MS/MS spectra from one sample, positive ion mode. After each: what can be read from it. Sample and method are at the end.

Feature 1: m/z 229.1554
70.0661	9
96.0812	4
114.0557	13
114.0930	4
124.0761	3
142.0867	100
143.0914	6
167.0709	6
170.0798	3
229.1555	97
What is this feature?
[M]+ of C11H21N2O3; best candidate, uncertain: Tmap, CC(C(=O)N1CCCC1C(=O)[O-])[N+](C)(C)C. Confidence 0.68. tR 0.4 min.
Peak assignments: m/z 70.0661 C4H8N+; m/z 114.0557 C5H8NO2+; m/z 142.0867 C7H12NO2+; m/z 229.1555 precursor
Possible structures (probability): Tmap, CC(C(=O)N1CCCC1C(=O)[O-])[N+](C)(C)C as [M]+: 0.68; C[N+](C)(C)CCC(=O)N1CCCC1C(=O)O as [M]+ (in silico): 0.03; other: 0.29

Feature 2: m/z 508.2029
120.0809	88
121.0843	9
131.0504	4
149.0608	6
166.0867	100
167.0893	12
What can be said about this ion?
Best ion formula, uncertain: C21H34NO13+. This ion alone may not settle the call. Confidence 0.78. tR 0.5 min.
Peak assignments: m/z 120.0809 C8H10N+; m/z 149.0608 C9H9O2+; m/z 166.0867 C9H12NO2+

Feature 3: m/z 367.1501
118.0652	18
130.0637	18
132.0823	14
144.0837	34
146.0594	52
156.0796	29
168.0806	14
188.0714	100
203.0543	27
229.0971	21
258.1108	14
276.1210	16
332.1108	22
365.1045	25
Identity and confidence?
[M+H]+ of C17H22N2O7; best candidate, uncertain: 1-beta-D-Glucopyranosyl-L-tryptophan, NC(Cc1cn(C2OC(CO)C(O)C(O)C2O)c2ccccc12)C(=O)O. Confidence 0.69. tR 0.9 min.
Peak assignments: m/z 118.0652 C8H8N+; m/z 146.0594 C9H8NO+; m/z 168.0806 C12H10N+; m/z 188.0714 C11H10NO2+; m/z 203.0543 C8H11O6+; m/z 229.0971 C13H13N2O2+; m/z 258.1108 C12H18O6+•
Possible structures for C17H22N2O7 [M+H]+ (probability): 1-beta-D-Glucopyranosyl-L-tryptophan, NC(Cc1cn(C2OC(CO)C(O)C(O)C2O)c2ccccc12)C(=O)O: 0.69; Tryptophan 2-C-mannoside, NC(Cc1c(C2OC(CO)C(O)C(O)C2O)[nH]c2ccccc12)C(=O)O: 0.09; other: 0.22

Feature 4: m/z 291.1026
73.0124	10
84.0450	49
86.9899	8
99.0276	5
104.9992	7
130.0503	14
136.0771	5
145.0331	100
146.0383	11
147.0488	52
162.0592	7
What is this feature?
C11H19N2O5S+; most likely C11H18N2O5S as [M+H]+. No structure assigned. This scan alone may not settle the call. Confidence 0.74. tR 1.2 min.
Peak assignments: m/z 84.0450 C4H6NO+; m/z 86.9899 C3H3OS+; m/z 130.0503 C5H8NO3+; m/z 145.0331 C6H9O2S+; m/z 162.0592 C6H12NO2S+
Possible structures for C11H18N2O5S [M+H]+ (probability): CC=CSCC(NC(=O)CCC(N)C(=O)O)C(=O)O: 0.46; other: 0.54

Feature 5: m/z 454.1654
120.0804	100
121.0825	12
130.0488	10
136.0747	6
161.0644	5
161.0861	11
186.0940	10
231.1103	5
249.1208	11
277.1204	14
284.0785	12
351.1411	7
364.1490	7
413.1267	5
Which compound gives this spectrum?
C20H28N3O7S+; most likely C20H27N3O7S as [M+H]+. No structure assigned. Confidence 0.81. tR 3.0 min.
Peak assignments: m/z 120.0804 C8H10N+; m/z 161.0644 C7H13O2S+; m/z 186.0940 C9H16NOS+; m/z 277.1204 C14H17N2O4+; m/z 284.0785 C12H14NO7+; m/z 364.1490 C17H22N3O6+
Possible structures for C20H27N3O7S [M+H]+ (probability): C=CC[S+]([O-])CC(NC(=O)C(Cc1ccccc1)NC(=O)CCC(N)C(=O)O)C(=O)O (in silico): 0.16; other: 0.84

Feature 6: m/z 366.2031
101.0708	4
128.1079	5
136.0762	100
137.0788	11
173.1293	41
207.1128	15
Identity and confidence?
C18H28N3O5+; most likely C18H27N3O5 as [M+H]+. No structure assigned. Confidence 0.97. tR 3.2 min.
Peak assignments: m/z 101.0708 C4H9N2O+; m/z 128.1079 C7H14NO+; m/z 136.0762 C8H10NO+; m/z 173.1293 C8H17N2O2+; m/z 207.1128 C11H15N2O2+
Possible structures for C18H27N3O5 [M+H]+ (probability): Ala-Tyr-Leu, CC(C)CC(NC(=O)C(Cc1ccc(O)cc1)NC(=O)C(C)N)C(=O)O: 0.05; Ala-Tyr-Ile, CCC(C)C(NC(=O)C(Cc1ccc(O)cc1)NC(=O)C(C)N)C(=O)O: 0.04; Tyr-Ala-Leu, CC(C)CC(NC(=O)C(C)NC(=O)C(N)Cc1ccc(O)cc1)C(=O)O: 0.04; other: 0.87

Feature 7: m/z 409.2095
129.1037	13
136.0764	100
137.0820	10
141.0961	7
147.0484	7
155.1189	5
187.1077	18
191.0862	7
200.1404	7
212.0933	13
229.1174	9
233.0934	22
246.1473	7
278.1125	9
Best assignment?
[M+H]+ of C19H28N4O6; a weak lead is Tyr-Leu-Asn, CC(C)CC(NC(=O)C(N)Cc1ccc(O)cc1)C(=O)NC(CC(N)=O)C(=O)O or something close to it. Confidence 0.51. tR 3.3 min.
Peak assignments: m/z 136.0764 C8H10NO+; m/z 155.1189 C8H15N2O+; m/z 187.1077 C8H15N2O3+; m/z 191.0862 C15H11+; m/z 200.1404 C9H18N3O2+; m/z 212.0933 C10H14NO4+; m/z 233.0934 C12H13N2O3+; m/z 278.1125 C13H16N3O4+

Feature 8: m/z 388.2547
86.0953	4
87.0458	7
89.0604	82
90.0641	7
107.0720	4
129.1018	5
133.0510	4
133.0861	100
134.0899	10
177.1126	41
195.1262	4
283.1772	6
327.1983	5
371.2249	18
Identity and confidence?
[M+NH4]+ of C16H34O9, probably Octaethylene glycol, OCCOCCOCCOCCOCCOCCOCCOCCO. Confidence 0.88. tR 3.3 min.
Peak assignments: m/z 89.0604 C4H9O2+; m/z 133.0861 C6H13O3+; m/z 177.1126 C8H17O4+; m/z 283.1772 C12H27O7+
Possible structures for C16H34O9 [M+NH4]+ (probability): Octaethylene glycol, OCCOCCOCCOCCOCCOCCOCCOCCO: 0.88; other: 0.12

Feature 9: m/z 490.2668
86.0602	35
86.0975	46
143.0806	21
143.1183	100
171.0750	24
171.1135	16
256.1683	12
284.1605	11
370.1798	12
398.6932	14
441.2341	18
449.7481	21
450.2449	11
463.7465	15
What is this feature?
Best ion formula, uncertain: C24H36N5O6+. Confidence 0.52. tR 3.5 min.
Peak assignments: m/z 86.0602 C4H8NO+; m/z 86.0975 C5H12N+; m/z 143.1183 C7H15N2O+; m/z 171.0750 C5H9N5O2+•; m/z 171.1135 C8H15N2O2+; m/z 284.1605 C13H22N3O4+

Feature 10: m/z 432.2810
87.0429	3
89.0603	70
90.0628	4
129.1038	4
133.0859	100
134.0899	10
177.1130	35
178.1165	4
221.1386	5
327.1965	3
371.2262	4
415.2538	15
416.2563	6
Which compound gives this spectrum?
[M+NH4]+ of C18H38O10, probably Nonaethylene glycol, OCCOCCOCCOCCOCCOCCOCCOCCOCCO. Class: Organooxygen compounds. Confidence 0.86. tR 3.5 min.
Peak assignments: m/z 89.0603 C4H9O2+; m/z 133.0859 C6H13O3+; m/z 177.1130 C8H17O4+; m/z 221.1386 C10H21O5+; m/z 415.2538 C18H39O10+
Possible structures for C18H38O10 [M+NH4]+ (probability): Nonaethylene glycol, OCCOCCOCCOCCOCCOCCOCCOCCOCCO: 0.86; other: 0.14

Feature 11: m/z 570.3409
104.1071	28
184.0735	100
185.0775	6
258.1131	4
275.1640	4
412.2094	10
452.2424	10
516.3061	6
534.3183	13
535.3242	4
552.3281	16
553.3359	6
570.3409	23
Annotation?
Tentatively the lipid LPC 18:1;O3 (C26H52NO10P, [M+H]+). Confidence 0.91. tR 4.6 min.
Peak assignments: m/z 104.1071 C5H14NO+; m/z 184.0735 C5H15NO4P+; m/z 412.2094 C17H35NO8P+; m/z 452.2424 C20H39NO8P+; m/z 534.3183 C26H49NO8P+; m/z 552.3281 C26H51NO9P+; m/z 570.3409 precursor

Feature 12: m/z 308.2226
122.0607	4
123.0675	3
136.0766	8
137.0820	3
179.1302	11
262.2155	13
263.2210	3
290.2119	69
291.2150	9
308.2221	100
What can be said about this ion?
Composition C18H30NO3+; not identified further. This scan alone may not settle the call. Confidence 0.97. tR 4.7 min.
Peak assignments: m/z 122.0607 C7H8NO+; m/z 136.0766 C8H10NO+; m/z 179.1302 C11H17NO+•; m/z 290.2119 C18H28NO2+; m/z 308.2221 precursor

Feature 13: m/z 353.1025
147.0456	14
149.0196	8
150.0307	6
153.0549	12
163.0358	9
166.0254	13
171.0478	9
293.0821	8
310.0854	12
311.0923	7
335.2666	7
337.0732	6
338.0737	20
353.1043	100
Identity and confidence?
Composition C20H17O6+; not identified further. This scan alone may not settle the call. tR 4.9 min.

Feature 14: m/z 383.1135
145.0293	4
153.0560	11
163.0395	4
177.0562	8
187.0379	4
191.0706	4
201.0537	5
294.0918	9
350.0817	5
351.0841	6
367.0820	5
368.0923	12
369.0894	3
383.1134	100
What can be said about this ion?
Best ion formula, uncertain: C21H19O7+. This scan alone may not settle the call. tR 5.0 min.

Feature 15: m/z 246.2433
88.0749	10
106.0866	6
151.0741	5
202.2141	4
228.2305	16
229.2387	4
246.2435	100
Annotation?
Composition C14H32NO2+; not identified further. This scan alone may not settle the call. tR 5.1 min.

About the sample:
Source given for the study: food metagenome
Mass spectrometer: maXis
Method: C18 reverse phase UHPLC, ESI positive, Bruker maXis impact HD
Material: Chicken_or_turkey_broth_bouillon_or_consomme
Food category: food_source_complex
Setting: solid material, frozen
Extract: ethanol-water (19:1)
Title: GFOP - Food - Beverage - Data set 1
